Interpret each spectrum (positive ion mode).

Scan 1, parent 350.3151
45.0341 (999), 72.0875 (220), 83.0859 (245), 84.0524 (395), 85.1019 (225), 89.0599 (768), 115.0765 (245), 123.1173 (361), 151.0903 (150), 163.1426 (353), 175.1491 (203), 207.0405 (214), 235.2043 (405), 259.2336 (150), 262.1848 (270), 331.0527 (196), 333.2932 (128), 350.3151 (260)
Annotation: Low-mass fragments fit 123.1173 C9H15+, 89.0599 C4H9O2+, 83.0859 C6H11+, 45.0341 C2H5O+. Retention 6508 s.

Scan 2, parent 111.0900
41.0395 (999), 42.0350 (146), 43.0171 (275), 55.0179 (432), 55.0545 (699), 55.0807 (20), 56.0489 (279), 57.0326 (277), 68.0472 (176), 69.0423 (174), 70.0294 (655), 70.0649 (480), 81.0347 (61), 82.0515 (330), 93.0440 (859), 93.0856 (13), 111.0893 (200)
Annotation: Losses from the precursor: C3H6 to 69.0423. Low-mass fragments fit 70.0649 C4H8N+, 56.0489 C3H6N+, 55.0545 C4H7+. Retention 6513 s.

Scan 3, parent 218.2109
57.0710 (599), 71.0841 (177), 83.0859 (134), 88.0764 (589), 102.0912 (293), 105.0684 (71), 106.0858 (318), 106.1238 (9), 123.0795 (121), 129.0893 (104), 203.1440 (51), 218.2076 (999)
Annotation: Low-mass fragments fit 106.0858 C4H12NO2+, 102.0912 C5H12NO+. Retention 6514 s.

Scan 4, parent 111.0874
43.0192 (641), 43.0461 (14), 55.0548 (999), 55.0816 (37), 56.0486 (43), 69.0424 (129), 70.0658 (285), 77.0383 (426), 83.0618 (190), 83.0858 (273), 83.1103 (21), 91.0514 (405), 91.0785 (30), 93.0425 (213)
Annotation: Not annotated. Retention 6524 s.

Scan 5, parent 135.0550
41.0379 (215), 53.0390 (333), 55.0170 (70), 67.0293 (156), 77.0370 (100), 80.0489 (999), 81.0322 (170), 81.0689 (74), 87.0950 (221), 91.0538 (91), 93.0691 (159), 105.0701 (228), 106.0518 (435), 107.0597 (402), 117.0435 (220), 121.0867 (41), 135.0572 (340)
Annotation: Ion C7H7N2O+, likely [M+H]+ of C7H6N2O; structure open. Retention 6569 s.
Fragment ions: m/z 41.0379 C3H5+ loss of C4H2N2O; m/z 53.0390 C4H5+ loss of C3H2N2O; m/z 55.0170 C3H3O+ loss of C4H4N2; m/z 67.0293 C3H3N2+ loss of C4H4O; m/z 80.0489 C5H6N+ loss of C2HNO; m/z 106.0518 C6H6N2+•; m/z 107.0597 C6H7N2+ loss of CO; m/z 117.0435 C7H5N2+ loss of H2O

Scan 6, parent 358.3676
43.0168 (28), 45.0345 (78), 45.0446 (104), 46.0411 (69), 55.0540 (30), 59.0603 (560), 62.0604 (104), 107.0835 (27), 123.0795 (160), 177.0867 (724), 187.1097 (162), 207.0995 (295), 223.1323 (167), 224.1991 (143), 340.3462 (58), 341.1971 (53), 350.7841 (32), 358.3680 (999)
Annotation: Low-mass fragments fit 62.0604 C2H8NO+, 59.0603 C2H7N2+. Retention 6570 s.

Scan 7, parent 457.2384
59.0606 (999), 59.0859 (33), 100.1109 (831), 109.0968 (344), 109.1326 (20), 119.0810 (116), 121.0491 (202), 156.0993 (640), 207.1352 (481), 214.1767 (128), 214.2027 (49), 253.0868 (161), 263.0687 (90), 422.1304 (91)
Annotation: Low-mass fragments fit 119.0810 C4H11N2O2+, 59.0606 C2H7N2+. Retention 6662 s.

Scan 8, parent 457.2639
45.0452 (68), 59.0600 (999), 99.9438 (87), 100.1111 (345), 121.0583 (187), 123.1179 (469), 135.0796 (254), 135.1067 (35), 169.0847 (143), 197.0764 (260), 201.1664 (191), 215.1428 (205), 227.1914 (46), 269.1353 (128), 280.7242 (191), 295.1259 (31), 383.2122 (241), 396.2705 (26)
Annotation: Low-mass fragments fit 100.1111 C6H14N+, 59.0600 C2H7N2+. Retention 6667 s.

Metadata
Organism: Homo sapiens
MS platform: 6545 Q-TOF LC/MS
Study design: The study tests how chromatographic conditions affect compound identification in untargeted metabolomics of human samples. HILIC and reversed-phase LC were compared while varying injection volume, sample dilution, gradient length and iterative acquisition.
Dose: 10 uL injection
Project: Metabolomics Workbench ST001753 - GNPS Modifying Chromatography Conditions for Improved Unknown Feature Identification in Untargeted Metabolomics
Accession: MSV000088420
